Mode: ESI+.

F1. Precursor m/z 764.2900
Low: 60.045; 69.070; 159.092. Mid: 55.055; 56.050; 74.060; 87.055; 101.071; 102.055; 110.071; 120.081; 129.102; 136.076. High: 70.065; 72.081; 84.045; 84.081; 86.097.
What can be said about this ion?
Low-mass fragments fit 159.092 C10H11N2+, 136.076 C8H10NO+, 120.081 C8H10N+, 110.071 C5H8N3+, 102.055 C4H8NO2+, 101.071 C4H9N2O+, 87.055 C3H7N2O+, 86.097 C5H12N+, 84.081 C5H10N+, 84.045 C4H6NO+, 74.060 C3H8NO+, 72.081 C4H10N+, 70.065 C4H8N+, 69.070 C5H9+, 60.045 C2H6NO+, 56.050 C3H6N+, 55.055 C4H7+. Elutes at 278 s.

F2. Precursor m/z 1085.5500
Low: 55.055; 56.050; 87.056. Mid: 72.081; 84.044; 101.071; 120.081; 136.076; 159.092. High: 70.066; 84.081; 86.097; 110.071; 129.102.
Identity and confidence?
Low-mass fragments fit 159.092 C10H11N2+, 129.102 C6H13N2O+, 120.081 C8H10N+, 110.071 C5H8N3+, 101.071 C4H9N2O+, 86.097 C5H12N+, 84.081 C5H10N+, 84.044 C4H6NO+, 72.081 C4H10N+, 70.066 C4H8N+, 56.050 C3H6N+. Elutes at 281 s.

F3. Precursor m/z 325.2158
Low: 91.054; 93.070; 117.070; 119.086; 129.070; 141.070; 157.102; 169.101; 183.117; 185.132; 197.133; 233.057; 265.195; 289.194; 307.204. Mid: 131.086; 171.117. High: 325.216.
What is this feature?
A weak lead: FA 22:7;O, C22H30O3, [M+H-H2O]+. Estimated probability 0.57. Elutes at 310 s.
Peaks: 325.216 C22H29O2+ precursor; 289.194 C22H25+ (2 H2O lost); 265.195 C20H25+ (C2H4O2 lost); 197.133 C15H17+ (C7H12O2 lost); 185.132 C14H17+ (C8H12O2 lost); 183.117 C14H15+ (C8H14O2 lost); 171.117 C13H15+ (C9H14O2 lost); 169.101 C13H13+ (C9H16O2 lost); 157.102 C12H13+ (C10H16O2 lost); 141.070 C11H9+ (C11H20O2 lost); 131.086 C10H11+ (C12H18O2 lost); 129.070 C10H9+ (C12H20O2 lost); 119.086 C9H11+; 117.070 C9H9+; 93.070 C7H9+; 91.054 C7H7+

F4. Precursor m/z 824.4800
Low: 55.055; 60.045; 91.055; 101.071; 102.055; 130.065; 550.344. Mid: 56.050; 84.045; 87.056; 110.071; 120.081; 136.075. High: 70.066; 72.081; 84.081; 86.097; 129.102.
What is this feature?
Low-mass fragments fit 130.065 C9H8N+, 120.081 C8H10N+, 110.071 C5H8N3+, 102.055 C4H8NO2+, 101.071 C4H9N2O+, 91.055 C7H7+, 87.056 C3H7N2O+, 86.097 C5H12N+, 84.081 C5H10N+, 84.045 C4H6NO+, 72.081 C4H10N+, 70.066 C4H8N+, 60.045 C2H6NO+, 56.050 C3H6N+, 55.055 C4H7+. Elutes at 322 s.

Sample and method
Organism: Mus musculus
MS platform: Q Exactive
This injection: method: reverse phase C18, positive ESI, Q Exactive; material: esophagus; extract: methanol-water (1:1)
Study: ABX 3D Mouse Plates 1-16
Tags: 3DMouse
